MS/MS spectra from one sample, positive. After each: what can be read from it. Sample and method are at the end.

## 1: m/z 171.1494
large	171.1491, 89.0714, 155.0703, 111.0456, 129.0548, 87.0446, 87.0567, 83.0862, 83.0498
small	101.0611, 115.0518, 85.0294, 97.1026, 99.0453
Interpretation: Tentative composition C9H19N2O+. Elutes at 0.5 min.

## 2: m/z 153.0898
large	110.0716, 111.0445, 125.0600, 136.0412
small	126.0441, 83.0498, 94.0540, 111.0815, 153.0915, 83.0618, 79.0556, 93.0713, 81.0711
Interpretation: Ion C9H13O2+, likely [M+H]+ of C9H12O2; structure open. Elutes at 0.5 min.

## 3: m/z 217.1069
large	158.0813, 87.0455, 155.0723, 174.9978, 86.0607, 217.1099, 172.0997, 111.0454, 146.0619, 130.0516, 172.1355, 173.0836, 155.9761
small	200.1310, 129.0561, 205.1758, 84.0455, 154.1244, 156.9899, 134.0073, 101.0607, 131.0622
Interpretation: Ion formula C10H17O5+; adduct and structure open. This scan alone may not settle the call. Some main peaks are unassigned, so the spectrum may be mixed. Elutes at 0.5 min.

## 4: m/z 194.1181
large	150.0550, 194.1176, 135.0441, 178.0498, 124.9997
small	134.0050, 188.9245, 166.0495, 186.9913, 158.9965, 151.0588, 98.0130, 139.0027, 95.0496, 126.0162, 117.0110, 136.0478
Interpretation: Ion C11H16NO2+, likely [M+H]+ of C11H15NO2; structure open. This scan alone may not settle the call. Confidence 0.76. Elutes at 0.5 min.
Annotated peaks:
  194.1176 C11H16NO2+ (precursor)
  150.0550 C8H8NO2+
  135.0441 C8H7O2+

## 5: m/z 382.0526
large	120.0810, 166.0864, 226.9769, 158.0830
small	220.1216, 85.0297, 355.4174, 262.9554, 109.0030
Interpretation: Ranked ion formulas (unconfirmed): C15H16N3O5S2+, score 0.74. The first would be C15H15N3O5S2 as [M+H]+. Assuming C15H16N3O5S2+: main product ions: 166.0864 C9H12NO2+, 120.0810 C8H10N+, 109.0030 C4HN2O2+, 85.0297 C4H5O2+. Elutes at 0.6 min.

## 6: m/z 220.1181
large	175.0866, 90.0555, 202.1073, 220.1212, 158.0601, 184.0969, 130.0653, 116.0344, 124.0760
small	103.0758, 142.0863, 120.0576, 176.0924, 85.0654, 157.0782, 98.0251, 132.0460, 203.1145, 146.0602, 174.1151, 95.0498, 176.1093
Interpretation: [M+H]+ of C9H17NO5: pantothenic acid, CC(C)(CO)C(O)C(=O)NCCC(=O)O. Confidence 0.93. Elutes at 0.6 min.
Ranked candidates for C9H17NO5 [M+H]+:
  pantothenic acid, CC(C)(CO)C(O)C(=O)NCCC(=O)O: 93%
  none of these: 7%
Annotated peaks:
  220.1212 C9H18NO5+ (precursor)
  202.1073 C9H16NO4+
  184.0969 C9H14NO3+
  142.0863 C7H12NO2+
  130.0653 C9H8N+
  124.0760 C7H10NO+
  116.0344 C4H6NO3+
  103.0758 C5H11O2+
  95.0498 C6H7O+
  90.0555 C3H8NO2+
  85.0654 C5H9O+

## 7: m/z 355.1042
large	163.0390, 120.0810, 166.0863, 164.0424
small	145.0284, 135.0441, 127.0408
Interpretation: By mass alone: 120.0810 C8H10N+. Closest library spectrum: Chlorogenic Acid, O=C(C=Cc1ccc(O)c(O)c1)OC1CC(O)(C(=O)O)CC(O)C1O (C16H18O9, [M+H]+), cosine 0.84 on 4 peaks; too weak to name it. Elutes at 0.6 min.

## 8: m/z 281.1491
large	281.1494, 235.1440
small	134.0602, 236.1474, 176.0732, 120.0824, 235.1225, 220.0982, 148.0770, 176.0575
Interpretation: Tentative composition C14H21N2O4+. This scan alone may not settle the call. Confidence 0.79. Elutes at 0.6 min.
Annotated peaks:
  281.1494 C14H21N2O4+ (precursor)
  235.1440 C13H19N2O2+
  134.0602 C8H8NO+

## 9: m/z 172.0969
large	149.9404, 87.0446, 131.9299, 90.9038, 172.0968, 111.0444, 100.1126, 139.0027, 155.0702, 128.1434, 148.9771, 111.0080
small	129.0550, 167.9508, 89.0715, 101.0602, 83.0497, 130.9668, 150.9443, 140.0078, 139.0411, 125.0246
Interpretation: Ion formula C8H14NO3+; adduct and structure open. This scan alone may not settle the call. Some main peaks are unassigned, so the spectrum may be mixed. Elutes at 0.7 min.

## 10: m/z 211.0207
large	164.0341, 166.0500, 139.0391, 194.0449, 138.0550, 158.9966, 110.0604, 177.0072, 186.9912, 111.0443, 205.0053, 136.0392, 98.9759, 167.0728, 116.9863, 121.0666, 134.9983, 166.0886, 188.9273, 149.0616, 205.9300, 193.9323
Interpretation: By mass alone: 111.0443 C6H7O2+. Elutes at 0.7 min.

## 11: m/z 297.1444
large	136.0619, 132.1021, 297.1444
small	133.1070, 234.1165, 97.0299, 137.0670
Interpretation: Tentative composition C14H21N2O5+. This scan alone may not settle the call. Elutes at 0.7 min.

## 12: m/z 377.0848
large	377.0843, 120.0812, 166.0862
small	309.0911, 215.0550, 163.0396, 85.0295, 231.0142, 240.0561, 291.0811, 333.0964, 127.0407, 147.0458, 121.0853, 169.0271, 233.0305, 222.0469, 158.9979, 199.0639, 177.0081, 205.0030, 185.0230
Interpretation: Losses from the precursor: CO2 to 333.0964. By mass alone: 120.0812 C8H10N+. Elutes at 0.7 min.

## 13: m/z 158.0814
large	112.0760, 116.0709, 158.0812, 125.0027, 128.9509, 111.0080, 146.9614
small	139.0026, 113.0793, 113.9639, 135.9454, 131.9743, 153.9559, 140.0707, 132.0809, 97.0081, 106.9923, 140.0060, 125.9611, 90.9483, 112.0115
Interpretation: [M+H]+ of C7H11NO3; a weak lead is N-acetylproline, CC(=O)N1CCCC1C(=O)O or something close to it. Confidence 0.52. Elutes at 0.7 min.
Ranked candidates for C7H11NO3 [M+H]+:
  N-acetylproline, CC(=O)N1CCCC1C(=O)O: 49%
  none of these: 51%
Annotated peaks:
  158.0812 C7H12NO3+ (precursor)
  140.0707 C7H10NO2+
  116.0709 C5H10NO2+
  112.0760 C6H10NO+

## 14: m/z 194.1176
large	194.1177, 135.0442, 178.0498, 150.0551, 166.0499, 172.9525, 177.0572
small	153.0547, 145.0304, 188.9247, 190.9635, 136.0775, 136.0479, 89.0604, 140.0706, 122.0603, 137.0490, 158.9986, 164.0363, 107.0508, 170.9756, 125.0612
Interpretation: Ion formula C11H16NO2+; adduct and structure open. Elutes at 0.7 min.

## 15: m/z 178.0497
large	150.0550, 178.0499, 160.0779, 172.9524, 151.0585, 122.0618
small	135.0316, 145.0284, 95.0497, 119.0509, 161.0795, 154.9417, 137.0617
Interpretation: Ion formula C9H8NO3+; adduct and structure open. This scan alone may not settle the call. Confidence 0.94. Elutes at 0.7 min.
Ranked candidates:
  5-Methoxyisatin, COc1ccc2c(c1)C(=O)C(=O)N2 as [M+H]+: 9%
  2-Hydroxy-7-methoxy-2H-1,4-benzoxazin-3(4H)-one, COc1ccc2c(c1)OC(O)C(=O)N2 as [M+H-H2O]+: 3%
  none of these: 88%
Annotated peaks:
  178.0499 C9H8NO3+ (precursor)
  150.0550 C8H8NO2+
  95.0497 C6H7O+

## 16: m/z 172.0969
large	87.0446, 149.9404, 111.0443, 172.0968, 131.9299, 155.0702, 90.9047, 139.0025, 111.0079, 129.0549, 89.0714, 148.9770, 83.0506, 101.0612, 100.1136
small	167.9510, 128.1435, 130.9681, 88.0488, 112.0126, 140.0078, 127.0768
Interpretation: Ion formula C8H14NO3+; adduct and structure open. This scan alone may not settle the call. Elutes at 0.8 min.

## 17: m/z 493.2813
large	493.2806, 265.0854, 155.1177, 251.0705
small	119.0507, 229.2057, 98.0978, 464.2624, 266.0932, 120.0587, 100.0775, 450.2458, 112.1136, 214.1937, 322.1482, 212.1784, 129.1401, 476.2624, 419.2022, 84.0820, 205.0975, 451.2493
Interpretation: [M+H]+ of C28H36N4O4; a weak lead is O=C1C2c3cc(ccc3OC2c2ccc(O)cc2)C2CC(O)=NCCCN1CCCCNCCCN2 or something close to it. Likely class: 2-arylbenzofuran flavonoids. This scan alone may not settle the call. Confidence 0.51. Elutes at 0.8 min.
Ranked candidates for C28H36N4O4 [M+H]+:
  O=C1C2c3cc(ccc3OC2c2ccc(O)cc2)C2CC(O)=NCCCN1CCCCNCCCN2: 30%
  O=C1CC2NCCCCNCCCN(CCCN1)C(=O)C1c3cc2ccc3OC1c1ccc(O)cc1: 7%
  O=C1CC2NCCCNCCCCN(CCCN1)C(=O)C=Cc1ccc(O)c(c1)Oc1ccc2cc1: 6%
  O=C1CC2NCCCNCCCCN(CCCN1)C(=O)C1c3c(cccc32)OC1c1ccc(O)cc1: 5%
  none of these: 52%
Annotated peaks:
  493.2806 C28H37N4O4+ (precursor)
  266.0932 C15H12N3O2+
  265.0854 C15H11N3O2+•
  251.0705 C16H11O3+
  205.0975 C11H13N2O2+
  155.1177 C8H15N2O+
  84.0820 C5H10N+

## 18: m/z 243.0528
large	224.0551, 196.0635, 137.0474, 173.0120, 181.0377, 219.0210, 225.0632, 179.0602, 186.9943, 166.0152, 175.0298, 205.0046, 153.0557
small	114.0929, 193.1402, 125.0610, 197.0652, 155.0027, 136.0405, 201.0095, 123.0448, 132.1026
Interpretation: Ion formula C11H12KN2O2+; adduct and structure open. This ion alone may not settle the call. Some main peaks are unassigned, so the spectrum may be mixed. Elutes at 0.8 min.

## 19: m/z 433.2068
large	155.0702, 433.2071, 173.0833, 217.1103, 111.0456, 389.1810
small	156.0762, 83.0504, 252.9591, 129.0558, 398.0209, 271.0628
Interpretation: Tentatively Lactone G (AA-DEG), O=C1CCCCC(=O)OCCOCCO1 (C10H16O5, [2M+H]+). This ion alone may not settle the call. Confidence 0.68. Elutes at 0.8 min.
Annotated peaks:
  433.2071 C20H33O10+ (precursor)
  389.1810 C18H29O9+
  155.0702 C8H11O3+
  129.0558 C6H9O3+

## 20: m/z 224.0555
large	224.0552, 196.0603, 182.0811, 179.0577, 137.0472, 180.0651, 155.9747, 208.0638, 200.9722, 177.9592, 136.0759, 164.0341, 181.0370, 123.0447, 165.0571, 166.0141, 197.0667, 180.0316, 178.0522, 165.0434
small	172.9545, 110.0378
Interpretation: Tentative composition C10H10NO5+. Confidence 0.85. Elutes at 0.8 min.
Annotated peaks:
  224.0552 C10H10NO5+ (precursor)
  196.0603 C9H10NO4+
  181.0370 C8H7NO4+•
  179.0577 C9H9NO3+•
  166.0141 C7H4NO4+
  165.0434 C8H7NO3+•
  164.0341 C8H6NO3+
  137.0472 C7H7NO2+•
  136.0759 C8H10NO+
  123.0447 C7H7O2+

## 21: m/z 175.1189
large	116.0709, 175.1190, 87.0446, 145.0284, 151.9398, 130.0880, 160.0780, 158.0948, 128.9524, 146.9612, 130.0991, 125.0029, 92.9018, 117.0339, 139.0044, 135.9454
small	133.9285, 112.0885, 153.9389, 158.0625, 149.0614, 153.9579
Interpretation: Ion C6H15N4O2+, likely [M+H]+ of C6H14N4O2; structure open. Some main peaks are unassigned, so the spectrum may be mixed. Elutes at 0.8 min.

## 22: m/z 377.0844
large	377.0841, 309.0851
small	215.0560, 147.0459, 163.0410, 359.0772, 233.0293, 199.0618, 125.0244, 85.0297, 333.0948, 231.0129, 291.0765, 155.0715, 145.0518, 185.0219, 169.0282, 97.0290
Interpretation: Ion formula C16H18NaO9+; adduct and structure open. Elutes at 0.8 min.

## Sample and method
Source: Zea mays
Mass spectrometer: Q-Exactive
Method: Q-Exactive LC-MS/MS
Health: healthy
Data set: 3D-Maize I
Accession: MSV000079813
